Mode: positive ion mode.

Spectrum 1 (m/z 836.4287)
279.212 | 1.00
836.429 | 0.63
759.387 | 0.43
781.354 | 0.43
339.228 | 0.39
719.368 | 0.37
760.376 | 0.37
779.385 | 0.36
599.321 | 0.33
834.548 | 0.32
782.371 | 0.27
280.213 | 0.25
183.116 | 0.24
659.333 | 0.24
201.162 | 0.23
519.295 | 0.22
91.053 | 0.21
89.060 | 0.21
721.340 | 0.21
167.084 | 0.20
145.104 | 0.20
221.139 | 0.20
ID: Best ion formula, uncertain: C39H66NO18+. This scan alone may not settle the call. RT = 360 s.
Peaks:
836.429: C39H66NO18+ (precursor)
782.371: C39H58O16+•
760.376: C36H58NO16+ (loss of C3H8O2)
759.387: C33H61NO18+•
721.340: C37H53O14+
719.368: C31H59O18+
519.295: C29H43O8+
279.212: C21H27+
221.139: C10H21O5+
201.162: C15H21+
183.116: C14H15+
167.084: C13H11+
89.060: C4H9O2+

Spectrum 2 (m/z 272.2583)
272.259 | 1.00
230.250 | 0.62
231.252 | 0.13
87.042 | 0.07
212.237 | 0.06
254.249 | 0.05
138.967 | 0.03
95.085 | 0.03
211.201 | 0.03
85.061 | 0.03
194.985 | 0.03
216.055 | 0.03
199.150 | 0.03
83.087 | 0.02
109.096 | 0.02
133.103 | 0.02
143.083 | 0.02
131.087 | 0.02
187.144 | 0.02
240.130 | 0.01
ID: The ion is C16H34NO2+. This scan alone may not settle the call. RT = 360 s

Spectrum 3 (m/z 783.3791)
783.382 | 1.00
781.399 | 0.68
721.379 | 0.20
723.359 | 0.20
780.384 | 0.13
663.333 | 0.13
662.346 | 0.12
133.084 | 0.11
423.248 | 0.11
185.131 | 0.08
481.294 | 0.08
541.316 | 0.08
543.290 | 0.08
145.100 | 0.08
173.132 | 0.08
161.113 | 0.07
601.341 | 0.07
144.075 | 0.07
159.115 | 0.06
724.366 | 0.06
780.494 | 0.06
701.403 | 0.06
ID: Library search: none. Formula: undetermined. Precursor loses C2H4O2 to 723.359. By mass alone: 173.132 C13H17+, 145.100 C11H13+. RT = 361 s

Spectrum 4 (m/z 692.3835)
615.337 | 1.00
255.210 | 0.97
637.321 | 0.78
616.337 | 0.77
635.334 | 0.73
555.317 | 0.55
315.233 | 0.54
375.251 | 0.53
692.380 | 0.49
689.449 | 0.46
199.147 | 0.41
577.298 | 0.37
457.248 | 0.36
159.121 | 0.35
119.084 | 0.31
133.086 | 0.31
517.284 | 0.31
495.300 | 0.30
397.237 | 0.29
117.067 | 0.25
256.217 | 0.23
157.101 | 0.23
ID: Best ion formula, uncertain: C33H58NO14+. This scan alone may not settle the call. RT = 362 s.
Peaks:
692.380: C33H58NO14+ (precursor)
615.337: C31H51O12+ (loss of C2H7NO2)
577.298: C31H45O10+
555.317: C29H47O10+
517.284: C22H45O13+
375.251: C23H35O4+
315.233: C21H31O2+
256.217: C19H28+•
255.210: C19H27+
199.147: C15H19+
157.101: C12H13+
119.084: C9H11+

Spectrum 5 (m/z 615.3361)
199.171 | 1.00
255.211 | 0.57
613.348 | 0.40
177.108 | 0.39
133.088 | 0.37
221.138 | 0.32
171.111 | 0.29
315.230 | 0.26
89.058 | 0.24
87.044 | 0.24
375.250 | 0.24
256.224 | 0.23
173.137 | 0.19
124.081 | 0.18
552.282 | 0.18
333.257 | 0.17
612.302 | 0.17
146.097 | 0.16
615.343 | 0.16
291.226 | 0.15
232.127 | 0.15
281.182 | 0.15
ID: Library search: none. Formula: undetermined. By mass alone: 146.097 C10H12N+, 87.044 C4H7O2+. RT = 363 s

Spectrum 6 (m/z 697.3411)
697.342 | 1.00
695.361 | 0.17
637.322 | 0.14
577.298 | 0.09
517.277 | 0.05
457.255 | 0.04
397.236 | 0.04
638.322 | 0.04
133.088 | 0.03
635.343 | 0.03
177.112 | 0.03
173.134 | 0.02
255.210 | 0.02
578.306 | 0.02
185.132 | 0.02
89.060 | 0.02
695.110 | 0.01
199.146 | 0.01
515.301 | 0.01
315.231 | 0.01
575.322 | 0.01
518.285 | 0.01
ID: Best ion formula, uncertain: C33H54NaO14+. This scan alone may not settle the call. RT = 363 s.
Peaks:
697.342: C33H54NaO14+ (precursor)
635.343: C32H52NaO11+ (loss of CH2O3)
575.322: C32H47O9+
517.277: C27H42NaO8+
515.301: C30H43O7+
457.255: C25H38NaO6+
397.236: C23H34NaO4+
315.231: C21H31O2+
255.210: C19H27+
185.132: C14H17+
89.060: C4H9O2+

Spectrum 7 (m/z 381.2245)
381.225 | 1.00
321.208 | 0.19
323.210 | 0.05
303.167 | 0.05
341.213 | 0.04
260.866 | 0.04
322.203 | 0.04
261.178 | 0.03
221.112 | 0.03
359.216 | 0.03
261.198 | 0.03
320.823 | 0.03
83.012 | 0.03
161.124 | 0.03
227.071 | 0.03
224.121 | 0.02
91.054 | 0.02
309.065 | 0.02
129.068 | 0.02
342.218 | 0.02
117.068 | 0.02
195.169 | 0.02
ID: Best ion formula, uncertain: C19H34NaO6+. This scan alone may not settle the call. RT = 364 s

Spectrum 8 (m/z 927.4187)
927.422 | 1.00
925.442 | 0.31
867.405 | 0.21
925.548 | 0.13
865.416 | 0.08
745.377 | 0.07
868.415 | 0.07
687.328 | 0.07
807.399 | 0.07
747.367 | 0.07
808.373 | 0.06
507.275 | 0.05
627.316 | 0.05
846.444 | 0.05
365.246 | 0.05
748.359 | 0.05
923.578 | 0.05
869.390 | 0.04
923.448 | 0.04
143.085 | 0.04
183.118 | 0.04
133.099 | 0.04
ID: Best ion formula, uncertain: C43H68NaO20+. This scan alone may not settle the call. RT = 364 s

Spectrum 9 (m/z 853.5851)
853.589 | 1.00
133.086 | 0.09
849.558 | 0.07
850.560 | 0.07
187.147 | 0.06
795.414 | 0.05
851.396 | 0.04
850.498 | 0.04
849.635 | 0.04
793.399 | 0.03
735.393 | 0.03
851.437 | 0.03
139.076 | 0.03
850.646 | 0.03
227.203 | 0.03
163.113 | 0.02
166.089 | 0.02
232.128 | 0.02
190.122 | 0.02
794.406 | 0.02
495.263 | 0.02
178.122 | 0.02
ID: Best ion formula, uncertain: C42H86NaO15+. Another ion of the same compound would help confirm this. RT = 364 s

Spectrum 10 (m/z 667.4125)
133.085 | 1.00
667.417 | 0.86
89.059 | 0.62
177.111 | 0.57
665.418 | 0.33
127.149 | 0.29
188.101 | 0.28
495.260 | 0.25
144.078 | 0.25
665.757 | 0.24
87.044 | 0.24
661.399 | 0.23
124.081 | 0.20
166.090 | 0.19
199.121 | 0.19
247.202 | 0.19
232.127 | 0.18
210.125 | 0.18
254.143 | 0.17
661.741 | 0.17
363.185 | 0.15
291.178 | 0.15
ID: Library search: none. Formula: undetermined. By mass alone: 89.059 C4H9O2+, 87.044 C4H7O2+. RT = 365 s

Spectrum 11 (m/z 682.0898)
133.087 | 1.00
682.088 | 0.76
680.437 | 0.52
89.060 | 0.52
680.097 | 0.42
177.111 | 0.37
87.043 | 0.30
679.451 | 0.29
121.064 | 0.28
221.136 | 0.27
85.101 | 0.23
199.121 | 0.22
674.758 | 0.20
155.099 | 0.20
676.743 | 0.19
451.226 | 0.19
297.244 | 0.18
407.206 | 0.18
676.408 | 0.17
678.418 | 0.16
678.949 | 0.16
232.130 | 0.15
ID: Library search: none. Formula: undetermined. By mass alone: 89.060 C4H9O2+, 87.043 C4H7O2+, 85.101 C6H13+. RT = 365 s

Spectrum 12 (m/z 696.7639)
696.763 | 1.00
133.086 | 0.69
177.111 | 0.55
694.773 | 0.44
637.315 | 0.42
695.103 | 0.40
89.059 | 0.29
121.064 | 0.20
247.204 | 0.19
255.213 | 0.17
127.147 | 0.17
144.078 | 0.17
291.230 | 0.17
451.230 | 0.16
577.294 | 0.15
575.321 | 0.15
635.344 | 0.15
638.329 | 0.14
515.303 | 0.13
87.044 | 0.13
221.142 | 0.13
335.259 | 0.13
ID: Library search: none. Formula: undetermined. By mass alone: 127.147 C9H19+, 89.059 C4H9O2+, 87.044 C4H7O2+. RT = 366 s

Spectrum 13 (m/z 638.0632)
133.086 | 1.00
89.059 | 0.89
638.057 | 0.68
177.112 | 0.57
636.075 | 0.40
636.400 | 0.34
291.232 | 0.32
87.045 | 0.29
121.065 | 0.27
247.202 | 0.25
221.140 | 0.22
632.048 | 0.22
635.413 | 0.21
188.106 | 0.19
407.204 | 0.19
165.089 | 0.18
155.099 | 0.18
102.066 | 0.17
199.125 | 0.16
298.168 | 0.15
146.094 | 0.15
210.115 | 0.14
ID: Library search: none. Formula: undetermined. By mass alone: 121.065 C8H9O+, 89.059 C4H9O2+, 87.045 C4H7O2+. RT = 366 s

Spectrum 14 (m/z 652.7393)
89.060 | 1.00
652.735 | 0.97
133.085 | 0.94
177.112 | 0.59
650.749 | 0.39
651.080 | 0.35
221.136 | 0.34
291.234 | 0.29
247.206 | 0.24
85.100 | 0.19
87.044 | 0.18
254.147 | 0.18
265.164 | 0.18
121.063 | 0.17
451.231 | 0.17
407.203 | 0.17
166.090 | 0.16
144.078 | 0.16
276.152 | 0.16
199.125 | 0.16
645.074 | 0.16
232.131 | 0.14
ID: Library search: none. Formula: undetermined. By mass alone: 89.060 C4H9O2+, 87.044 C4H7O2+, 85.100 C6H13+. RT = 367 s

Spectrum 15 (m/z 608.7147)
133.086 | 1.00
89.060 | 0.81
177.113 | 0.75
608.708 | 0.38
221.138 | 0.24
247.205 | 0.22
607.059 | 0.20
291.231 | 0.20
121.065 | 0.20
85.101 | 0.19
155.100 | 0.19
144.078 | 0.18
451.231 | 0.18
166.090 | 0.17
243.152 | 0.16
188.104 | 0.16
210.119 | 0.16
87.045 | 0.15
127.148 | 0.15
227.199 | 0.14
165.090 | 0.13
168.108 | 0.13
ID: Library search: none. Formula: undetermined. By mass alone: 127.148 C9H19+, 89.060 C4H9O2+, 87.045 C4H7O2+, 85.101 C6H13+. RT = 368 s

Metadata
Source: Homo sapiens
Mass spectrometer: maXis impact HD
Preparation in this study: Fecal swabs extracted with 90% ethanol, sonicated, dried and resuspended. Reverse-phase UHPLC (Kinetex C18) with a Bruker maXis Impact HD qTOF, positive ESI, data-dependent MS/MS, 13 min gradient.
Extract: 90% ethanol-water
Material: stool (fecal swab)
Method: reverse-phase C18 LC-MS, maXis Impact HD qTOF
Title: American Gut Phase 1 - Metabolomics
